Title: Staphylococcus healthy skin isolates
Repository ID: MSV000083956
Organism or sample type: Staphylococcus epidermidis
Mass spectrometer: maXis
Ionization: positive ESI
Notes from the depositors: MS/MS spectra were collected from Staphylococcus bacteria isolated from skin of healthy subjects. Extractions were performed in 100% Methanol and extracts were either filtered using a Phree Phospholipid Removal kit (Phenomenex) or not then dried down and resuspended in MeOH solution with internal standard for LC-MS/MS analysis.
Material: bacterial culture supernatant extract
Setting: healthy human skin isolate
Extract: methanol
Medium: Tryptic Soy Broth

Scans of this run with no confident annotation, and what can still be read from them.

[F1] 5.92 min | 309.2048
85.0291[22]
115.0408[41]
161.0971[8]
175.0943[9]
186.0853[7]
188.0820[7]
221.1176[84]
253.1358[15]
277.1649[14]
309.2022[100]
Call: Tentative composition C18H29O4+. This scan alone may not settle the call. (p = 0.77)

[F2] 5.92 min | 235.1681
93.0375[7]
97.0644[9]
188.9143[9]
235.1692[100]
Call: Tentative composition C15H23O2+.

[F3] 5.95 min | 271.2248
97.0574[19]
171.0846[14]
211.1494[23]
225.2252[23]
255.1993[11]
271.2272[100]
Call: Tentative composition C16H31O3+. This scan alone may not settle the call.

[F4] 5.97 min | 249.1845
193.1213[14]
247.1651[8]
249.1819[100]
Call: Losses from the precursor: C4H8 to 193.1213. Tentative composition C16H25O2+. (p = 0.83)

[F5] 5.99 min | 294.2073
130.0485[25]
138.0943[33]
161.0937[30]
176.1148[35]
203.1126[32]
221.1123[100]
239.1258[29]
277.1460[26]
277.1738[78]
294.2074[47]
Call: Tentative composition C17H28NO3+. This scan alone may not settle the call. Much of the strong signal is not assigned to this ion.

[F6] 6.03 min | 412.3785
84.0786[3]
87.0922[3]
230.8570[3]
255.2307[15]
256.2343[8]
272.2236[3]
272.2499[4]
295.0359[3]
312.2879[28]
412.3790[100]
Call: Tentative composition C25H50NO3+. (p = 0.59)

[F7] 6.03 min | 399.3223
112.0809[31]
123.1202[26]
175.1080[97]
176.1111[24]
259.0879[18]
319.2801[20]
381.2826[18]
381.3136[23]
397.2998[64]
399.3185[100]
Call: Losses from the precursor: H2O to 381.3136. Tentative composition C22H43N2O4+. This scan alone may not settle the call.

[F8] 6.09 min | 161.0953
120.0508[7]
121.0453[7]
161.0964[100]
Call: Tentative composition C11H13O+. This scan alone may not settle the call.

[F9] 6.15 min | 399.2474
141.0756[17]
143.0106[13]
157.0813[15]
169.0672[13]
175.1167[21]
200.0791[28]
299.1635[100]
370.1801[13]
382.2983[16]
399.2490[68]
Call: Tentative composition C18H40O7P+.

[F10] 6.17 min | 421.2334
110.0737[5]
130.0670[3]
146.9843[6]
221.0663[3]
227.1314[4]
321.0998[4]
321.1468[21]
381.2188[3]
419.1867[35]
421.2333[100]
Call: Tentative composition C18H39NaO7P+.

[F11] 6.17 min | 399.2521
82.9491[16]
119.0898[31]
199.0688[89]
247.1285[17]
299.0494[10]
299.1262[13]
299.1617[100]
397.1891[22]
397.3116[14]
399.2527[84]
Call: Tentatively Tri(butoxyethyl)phosphate, CCCCOCCOP(=O)(OCCOCCCC)OCCOCCCC (C18H39O7P, [M+H]+).

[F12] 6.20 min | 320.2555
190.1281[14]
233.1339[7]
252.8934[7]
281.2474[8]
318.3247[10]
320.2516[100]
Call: The ion is C18H35NNaO2+. This ion alone may not settle the call.

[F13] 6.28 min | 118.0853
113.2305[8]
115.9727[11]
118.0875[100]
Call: Tentative composition C5H12NO2+. This scan alone may not settle the call.

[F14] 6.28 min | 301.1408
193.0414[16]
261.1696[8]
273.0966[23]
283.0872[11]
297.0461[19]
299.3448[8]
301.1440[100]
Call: Tentative composition C16H22NaO4+. This scan alone may not settle the call.

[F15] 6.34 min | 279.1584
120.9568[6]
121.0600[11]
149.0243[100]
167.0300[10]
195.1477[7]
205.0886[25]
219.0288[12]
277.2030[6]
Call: Tentatively Dibutyl phthalate, CCCCOC(=O)c1ccccc1C(=O)OCCCC or a related isomer (C16H22O4, [M+H]+). Likely class: Benzene and substituted derivatives. (p = 0.52).
Ranked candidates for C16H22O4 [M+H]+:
- Dibutyl phthalate, CCCCOC(=O)c1ccccc1C(=O)OCCCC (52%)
- Diisobutyl phthalate, CC(C)COC(=O)c1ccccc1C(=O)OCC(C)C (4%)
- Octyl hydrogen phthalate, CCCCCCCCOC(=O)c1ccccc1C(=O)O (3%)
- none of these (41%)

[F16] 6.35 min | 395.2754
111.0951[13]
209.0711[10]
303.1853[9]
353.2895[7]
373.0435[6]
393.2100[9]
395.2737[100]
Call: Tentative composition C21H40NaO5+. This ion alone may not settle the call.

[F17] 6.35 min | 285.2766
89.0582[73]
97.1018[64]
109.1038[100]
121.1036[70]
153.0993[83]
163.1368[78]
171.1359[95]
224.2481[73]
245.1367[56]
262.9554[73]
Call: Tentative composition C18H37O2+. This scan alone may not settle the call.

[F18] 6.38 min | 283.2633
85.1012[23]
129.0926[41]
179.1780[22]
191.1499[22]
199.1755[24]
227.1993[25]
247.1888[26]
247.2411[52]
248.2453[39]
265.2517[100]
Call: Losses from the precursor: H2O to 265.2517, 2 H2O to 247.2411, C4H8 to 227.1993. Low-mass fragments fit 129.0926 C7H13O2+, 85.1012 C6H13+. Tentative formulas, best first: C18H35O2+ 0.79. If right, neutral C18H34O2, [M+H]+. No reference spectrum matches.

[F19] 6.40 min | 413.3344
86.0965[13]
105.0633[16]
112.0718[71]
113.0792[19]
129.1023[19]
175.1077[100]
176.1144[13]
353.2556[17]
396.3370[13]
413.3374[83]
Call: Tentatively CCCCCCCCCCCCCCCC(=O)NCCCC(NC(C)=O)C(=O)O or a related isomer (C23H44N2O4, [M+H]+). (p = 0.51).
Ranked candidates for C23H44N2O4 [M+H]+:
- CCCCCCCCCCCCCCCC(=O)NCCCC(NC(C)=O)C(=O)O (25%)
- none of these (75%)

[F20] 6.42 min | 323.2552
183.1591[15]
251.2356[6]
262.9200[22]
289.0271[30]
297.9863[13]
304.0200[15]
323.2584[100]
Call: Tentative composition C20H35O3+. This scan alone may not settle the call.

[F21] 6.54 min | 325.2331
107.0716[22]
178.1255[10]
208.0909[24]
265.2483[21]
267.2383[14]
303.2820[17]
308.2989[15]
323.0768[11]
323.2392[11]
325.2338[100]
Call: Tentative composition C17H34NaO4+. This ion alone may not settle the call.

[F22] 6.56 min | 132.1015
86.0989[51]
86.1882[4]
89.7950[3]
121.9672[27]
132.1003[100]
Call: Tentative composition C6H14NO2+. This scan alone may not settle the call.

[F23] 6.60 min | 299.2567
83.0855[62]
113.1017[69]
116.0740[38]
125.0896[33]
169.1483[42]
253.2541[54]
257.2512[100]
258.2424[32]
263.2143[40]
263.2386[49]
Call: Losses from the precursor: CH2O2 to 253.2541. Low-mass fragments fit 83.0855 C6H11+. No formula scored well. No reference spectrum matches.

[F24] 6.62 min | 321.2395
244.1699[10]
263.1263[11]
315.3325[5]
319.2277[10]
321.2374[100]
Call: Tentative composition C18H34NaO3+. This ion alone may not settle the call.

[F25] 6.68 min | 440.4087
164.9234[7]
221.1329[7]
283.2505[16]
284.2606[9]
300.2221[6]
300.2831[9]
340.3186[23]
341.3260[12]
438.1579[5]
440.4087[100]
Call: Tentative formulas, best first: C27H54NO3+ 0.40. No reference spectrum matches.

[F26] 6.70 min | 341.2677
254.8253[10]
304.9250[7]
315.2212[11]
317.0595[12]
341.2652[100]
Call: Tentative composition C20H37O4+. This ion alone may not settle the call.

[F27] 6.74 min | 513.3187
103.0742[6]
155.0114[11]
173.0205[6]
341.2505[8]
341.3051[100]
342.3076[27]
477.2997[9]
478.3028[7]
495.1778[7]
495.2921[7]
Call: Probably LPG 18:0, C24H49O9P, as [M+H]+. (p = 0.71)

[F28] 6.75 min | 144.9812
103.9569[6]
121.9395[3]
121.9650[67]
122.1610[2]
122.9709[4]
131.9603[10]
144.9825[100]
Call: Reads as inorganic or metal-containing ion. (p = 0.80)

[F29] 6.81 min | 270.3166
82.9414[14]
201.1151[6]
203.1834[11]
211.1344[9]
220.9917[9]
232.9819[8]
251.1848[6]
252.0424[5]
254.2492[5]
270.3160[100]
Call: Tentative composition C18H40N+. This scan alone may not settle the call.

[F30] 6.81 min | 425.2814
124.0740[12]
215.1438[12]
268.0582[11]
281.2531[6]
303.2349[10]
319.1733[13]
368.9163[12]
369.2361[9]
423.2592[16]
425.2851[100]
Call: Tentative composition C22H42NaO6+. This ion alone may not settle the call.

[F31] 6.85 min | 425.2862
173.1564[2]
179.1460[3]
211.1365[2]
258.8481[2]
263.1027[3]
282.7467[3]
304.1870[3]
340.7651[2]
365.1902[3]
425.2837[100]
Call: Tentative composition C22H42NaO6+. This ion alone may not settle the call.

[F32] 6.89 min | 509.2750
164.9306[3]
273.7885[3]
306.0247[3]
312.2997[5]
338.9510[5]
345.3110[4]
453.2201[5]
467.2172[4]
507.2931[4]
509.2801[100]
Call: Tentative composition C29H43NaO4P+. This ion alone may not settle the call.

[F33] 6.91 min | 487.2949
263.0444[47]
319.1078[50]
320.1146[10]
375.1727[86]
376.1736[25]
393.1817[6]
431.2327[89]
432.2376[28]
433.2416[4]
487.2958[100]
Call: Losses from the precursor: C4H8 to 431.2327. Tentatively CC(C)(C)c1cc2c(c(C(C)(C)C)c1)OP(=O)(O)Oc1c(cc(C(C)(C)C)cc1C(C)(C)C)C2 (C29H43O4P, [M+H]+). Likely class: Organic phosphoric acids and derivatives. (p = 0.56).
Ranked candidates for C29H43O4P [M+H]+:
- CC(C)(C)c1cc2c(c(C(C)(C)C)c1)OP(=O)(O)Oc1c(cc(C(C)(C)C)cc1C(C)(C)C)C2 (56%)
- COP1(=O)Oc2c(cc(C(C)(C)C)cc2C(C)(C)C)-c2cc(C(C)(C)C)cc(C(C)(C)C)c2O1 (3%)
- CC(C)(C)c1cc(C(C)(C)C)c2cc1Cc1cc(c(C(C)(C)C)cc1C(C)(C)C)OP(=O)(O)O2 (3%)
- none of these (38%)

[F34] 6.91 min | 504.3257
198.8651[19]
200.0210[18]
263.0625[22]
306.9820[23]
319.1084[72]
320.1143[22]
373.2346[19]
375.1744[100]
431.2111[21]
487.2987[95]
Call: Losses from the precursor: NH3 to 487.2987. Tentative composition C29H47NO4P+. This ion alone may not settle the call. (p = 0.72)
